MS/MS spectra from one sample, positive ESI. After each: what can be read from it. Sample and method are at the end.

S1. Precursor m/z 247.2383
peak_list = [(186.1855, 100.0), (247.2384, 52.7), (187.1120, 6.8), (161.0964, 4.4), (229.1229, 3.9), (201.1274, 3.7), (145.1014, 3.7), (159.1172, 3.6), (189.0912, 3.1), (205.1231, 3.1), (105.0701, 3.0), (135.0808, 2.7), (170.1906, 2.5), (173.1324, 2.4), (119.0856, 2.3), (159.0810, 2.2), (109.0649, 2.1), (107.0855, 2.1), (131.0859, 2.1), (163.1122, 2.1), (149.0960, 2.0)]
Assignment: Tentative formulas, best first: C13H31N2O2+ 0.15. Retention time: 211 s.

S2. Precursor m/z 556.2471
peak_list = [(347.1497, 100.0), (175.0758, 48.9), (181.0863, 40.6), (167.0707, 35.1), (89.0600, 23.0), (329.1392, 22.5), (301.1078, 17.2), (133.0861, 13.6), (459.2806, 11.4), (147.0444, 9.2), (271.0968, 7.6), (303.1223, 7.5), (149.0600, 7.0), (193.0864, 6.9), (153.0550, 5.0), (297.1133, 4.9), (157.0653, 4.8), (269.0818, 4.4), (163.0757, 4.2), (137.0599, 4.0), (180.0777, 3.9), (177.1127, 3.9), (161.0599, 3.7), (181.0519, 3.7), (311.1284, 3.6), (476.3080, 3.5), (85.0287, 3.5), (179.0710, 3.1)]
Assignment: Low-mass fragments fit 167.0707 C9H11O3+, 133.0861 C6H13O3+, 89.0600 C4H9O2+. Tentative formulas, best first: C30H39NO7P+ 0.42. Retention time: 149 s.

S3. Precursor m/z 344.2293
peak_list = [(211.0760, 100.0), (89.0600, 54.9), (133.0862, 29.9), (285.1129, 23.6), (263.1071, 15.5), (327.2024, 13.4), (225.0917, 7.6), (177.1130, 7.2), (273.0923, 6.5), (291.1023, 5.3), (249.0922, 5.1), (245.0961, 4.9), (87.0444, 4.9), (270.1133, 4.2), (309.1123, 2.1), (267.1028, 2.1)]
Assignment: The ion is C14H34NO8+. A better scan would help confirm this. Retention time: 137 s.

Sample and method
Study organism: Homo sapiens
Acquired on: Q Exactive
Setting: house
Material: surface swab
Extract: ethanol
Dataset: Homechem LCMS data
Repository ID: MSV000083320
